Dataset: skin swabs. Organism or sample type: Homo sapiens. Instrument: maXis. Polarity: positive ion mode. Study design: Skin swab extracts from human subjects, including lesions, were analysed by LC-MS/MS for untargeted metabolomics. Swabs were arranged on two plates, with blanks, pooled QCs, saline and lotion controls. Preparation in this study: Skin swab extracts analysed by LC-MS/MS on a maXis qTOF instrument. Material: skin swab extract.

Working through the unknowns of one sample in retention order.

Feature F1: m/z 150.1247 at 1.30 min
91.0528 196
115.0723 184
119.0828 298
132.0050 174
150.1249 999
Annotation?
Tentative composition C8H17NNa+.

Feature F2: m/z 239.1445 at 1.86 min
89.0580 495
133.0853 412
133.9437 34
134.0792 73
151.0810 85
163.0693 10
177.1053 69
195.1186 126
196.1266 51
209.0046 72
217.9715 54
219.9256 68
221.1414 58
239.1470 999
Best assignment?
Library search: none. No formula scored well. Small ions: 89.0580 C4H9O2+.

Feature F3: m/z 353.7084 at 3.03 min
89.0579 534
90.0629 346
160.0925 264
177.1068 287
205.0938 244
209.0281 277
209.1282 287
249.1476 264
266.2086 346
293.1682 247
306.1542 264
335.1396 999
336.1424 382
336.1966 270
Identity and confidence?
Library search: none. No formula scored well. Small ions: 89.0579 C4H9O2+.

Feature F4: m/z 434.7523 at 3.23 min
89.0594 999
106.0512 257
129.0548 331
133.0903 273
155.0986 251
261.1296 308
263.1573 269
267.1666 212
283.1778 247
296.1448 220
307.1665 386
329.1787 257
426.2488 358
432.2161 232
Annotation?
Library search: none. No formula scored well. Small ions: 89.0594 C4H9O2+.

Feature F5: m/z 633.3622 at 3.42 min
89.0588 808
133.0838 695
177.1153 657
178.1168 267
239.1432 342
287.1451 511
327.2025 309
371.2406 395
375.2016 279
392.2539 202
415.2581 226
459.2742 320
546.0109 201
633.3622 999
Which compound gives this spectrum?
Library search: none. No formula scored well. Small ions: 89.0588 C4H9O2+.

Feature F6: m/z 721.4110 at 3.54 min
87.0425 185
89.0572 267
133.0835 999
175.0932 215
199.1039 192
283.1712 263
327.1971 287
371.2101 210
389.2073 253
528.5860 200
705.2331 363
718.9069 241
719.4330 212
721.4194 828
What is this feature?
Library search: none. No formula scored well. Small ions: 87.0425 C4H7O2+.

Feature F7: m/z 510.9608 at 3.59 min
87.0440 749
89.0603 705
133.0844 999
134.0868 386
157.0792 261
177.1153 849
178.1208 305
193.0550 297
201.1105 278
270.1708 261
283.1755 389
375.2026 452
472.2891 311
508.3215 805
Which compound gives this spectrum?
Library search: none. No formula scored well. Small ions: 89.0603 C4H9O2+, 87.0440 C4H7O2+.

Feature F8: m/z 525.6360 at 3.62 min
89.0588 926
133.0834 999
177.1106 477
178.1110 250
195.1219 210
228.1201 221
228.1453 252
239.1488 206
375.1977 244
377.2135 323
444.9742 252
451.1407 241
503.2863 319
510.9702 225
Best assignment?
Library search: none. No formula scored well. Small ions: 89.0588 C4H9O2+.
